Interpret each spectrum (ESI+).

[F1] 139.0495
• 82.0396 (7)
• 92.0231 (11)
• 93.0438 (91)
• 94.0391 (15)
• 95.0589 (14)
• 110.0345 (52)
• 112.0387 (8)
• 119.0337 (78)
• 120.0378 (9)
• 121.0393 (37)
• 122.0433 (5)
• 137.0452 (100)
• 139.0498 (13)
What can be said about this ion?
[M+H]+ of C6H6N2O2, probably Urocanic acid, O=C(O)C=Cc1cnc[nH]1. Some main peaks are unassigned, so the spectrum may be mixed. Elutes at 19 s.

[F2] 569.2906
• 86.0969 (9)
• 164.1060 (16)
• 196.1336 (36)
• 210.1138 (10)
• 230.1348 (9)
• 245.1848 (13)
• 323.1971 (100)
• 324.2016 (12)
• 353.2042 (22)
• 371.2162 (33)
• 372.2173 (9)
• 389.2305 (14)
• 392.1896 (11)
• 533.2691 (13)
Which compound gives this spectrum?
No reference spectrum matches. No confident formula. Mass differences fit 2 H2O to 533.2691, C12H20O10 to 245.1848. Fragments with one fitting formula: 86.0969 C5H12N+. Elutes at 143 s.

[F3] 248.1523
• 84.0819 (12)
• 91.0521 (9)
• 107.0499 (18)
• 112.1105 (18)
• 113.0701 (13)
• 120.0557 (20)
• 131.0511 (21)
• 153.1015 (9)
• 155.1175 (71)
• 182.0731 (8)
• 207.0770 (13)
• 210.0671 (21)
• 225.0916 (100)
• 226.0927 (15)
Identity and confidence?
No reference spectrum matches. No confident formula. Fragments with one fitting formula: 155.1175 C8H15N2O+, 113.0701 C5H9N2O+. Elutes at 170 s.

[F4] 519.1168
• 151.0484 (5) = C5H8N2NaO2+
• 194.0436 (8) = C9H8NO4+
• 201.0661 (10)
• 253.0606 (8)
• 279.1300 (8)
• 297.0522 (7)
• 304.0738 (51)
• 315.0595 (16)
• 338.0971 (15)
• 370.0880 (10)
• 387.1121 (8)
• 433.1135 (6) = C17H22N4NaO6S+ loss of C3H2O3
• 475.1246 (100) = C19H24N4NaO7S+ loss of CO2
• 476.1294 (21)
What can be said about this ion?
Likely formula C20H24N4O9S ([M+Na]+, ion C20H24N4NaO9S+). Class: Carboxylic acids and derivatives. This ion alone may not settle the call. Estimated probability 0.75. Elutes at 175 s.

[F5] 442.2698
• 107.0489 (10) = C7H7O+
• 205.1331 (17) = C12H17N2O+
• 206.1177 (100) = C12H16NO2+
• 207.1209 (15)
• 220.1306 (6)
• 223.1450 (4)
• 276.2066 (12) = C16H26N3O+
• 277.1926 (15)
• 294.2188 (10)
• 425.2438 (9) = C25H33N2O4+ loss of NH3
• 442.2705 (22) = C25H36N3O4+ precursor
What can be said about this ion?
Likely formula C25H35N3O4 ([M+H]+, ion C25H36N3O4+). Class: Phenols. Estimated probability 0.88. Elutes at 184 s.
Structure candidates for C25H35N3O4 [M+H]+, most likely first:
- NCCCCN(CCCNC(=O)CCc1ccc(O)cc1)C(=O)CCc1ccc(O)cc1 (in silico) 11%
- O=C(CCc1ccc(O)cc1)NCCCCNCCCNC(=O)CCc1ccc(O)cc1 (in silico) 5%
- other 84%

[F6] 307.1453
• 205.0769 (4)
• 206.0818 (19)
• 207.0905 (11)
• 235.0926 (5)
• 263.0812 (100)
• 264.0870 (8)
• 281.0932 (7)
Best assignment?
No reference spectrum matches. Candidate ion formulas, none certain: C19H19N2O2+ 0.10. Elutes at 242 s.

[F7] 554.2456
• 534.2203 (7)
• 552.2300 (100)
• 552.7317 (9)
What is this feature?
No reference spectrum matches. Candidate ion formulas, none certain: C23H40NO14+ 0.29. Elutes at 244 s.

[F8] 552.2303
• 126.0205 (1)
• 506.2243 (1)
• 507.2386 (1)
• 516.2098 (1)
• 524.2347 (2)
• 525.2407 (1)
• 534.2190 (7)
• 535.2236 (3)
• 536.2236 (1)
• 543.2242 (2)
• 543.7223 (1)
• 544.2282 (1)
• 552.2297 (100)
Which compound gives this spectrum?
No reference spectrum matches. Candidate ion formulas, none certain: C23H38NO14+ 0.56; C34H35NO4P+ 0.23. If C23H38NO14+: main product ions: 534.2190 C23H36NO13+, 524.2347 C22H38NO13+, 506.2243 C22H36NO12+. Mass differences fit H2O to 534.2190, CO to 524.2347, 2 H2O to 516.2098, CH2O2 to 506.2243. Elutes at 248 s.

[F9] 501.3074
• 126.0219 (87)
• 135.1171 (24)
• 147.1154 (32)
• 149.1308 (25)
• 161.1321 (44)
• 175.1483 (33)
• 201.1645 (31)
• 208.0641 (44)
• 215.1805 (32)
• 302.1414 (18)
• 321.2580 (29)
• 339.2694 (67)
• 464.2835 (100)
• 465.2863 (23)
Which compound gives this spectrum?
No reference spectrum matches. No confident formula. Fragments with one fitting formula: 161.1321 C12H17+, 135.1171 C10H15+. Elutes at 251 s.

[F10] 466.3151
• 107.0864 (24)
• 126.0210 (100)
• 133.1006 (28) = C10H13+
• 135.1160 (26) = C10H15+
• 147.1170 (31) = C11H15+
• 149.1337 (25)
• 161.1319 (42) = C12H17+
• 175.1486 (25) = C13H19+
• 201.1630 (75) = C15H21+
• 208.0646 (46)
• 215.1798 (53) = C16H23+
• 321.2587 (28)
• 339.2695 (39)
• 464.2834 (81)
Annotation?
Ion formula probably C26H44NO6+. Estimated probability 0.65. Elutes at 259 s.

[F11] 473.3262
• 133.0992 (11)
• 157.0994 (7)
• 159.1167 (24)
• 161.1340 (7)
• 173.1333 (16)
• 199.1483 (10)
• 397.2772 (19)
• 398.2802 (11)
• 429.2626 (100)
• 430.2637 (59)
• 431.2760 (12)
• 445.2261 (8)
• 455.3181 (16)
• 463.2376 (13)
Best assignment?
Ion formula probably C29H45O5+. Elutes at 301 s.

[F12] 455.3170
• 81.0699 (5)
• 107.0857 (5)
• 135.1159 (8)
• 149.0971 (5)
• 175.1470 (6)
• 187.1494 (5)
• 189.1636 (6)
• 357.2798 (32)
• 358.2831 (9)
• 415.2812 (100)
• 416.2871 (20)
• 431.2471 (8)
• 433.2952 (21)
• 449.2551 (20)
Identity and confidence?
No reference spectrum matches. No confident formula. Fragments with one fitting formula: 135.1159 C10H15+, 107.0857 C8H11+. Elutes at 358 s.

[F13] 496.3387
• 104.1092 (12)
• 124.9966 (6)
• 184.0724 (100) = C5H15NO4P+
• 313.2742 (6) = C19H37O3+
• 478.3318 (11)
• 496.3431 (16) = C24H51NO7P+ precursor
Identity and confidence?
Ion formula probably C24H51NO7P+. Class: Glycerophospholipids. This ion alone may not settle the call. Estimated probability 0.86. Elutes at 387 s.

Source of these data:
Sample origin: Mus musculus
Acquired on: maXis
Study design: Untargeted LC-MS/MS metabolomics of mouse samples in a study of e-cigarette vapor exposure.
Preparation in this study: Standard methanol extraction; Bruker maXis Impact, C18 reversed-phase UHPLC, positive-mode LC-MS/MS, 12 min gradient, 5 uL injection.
This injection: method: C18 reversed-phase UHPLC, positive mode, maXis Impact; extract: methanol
Project: SEED - - E-cig
Keywords: E-cig vapor, mouse, untargeted, metabolome
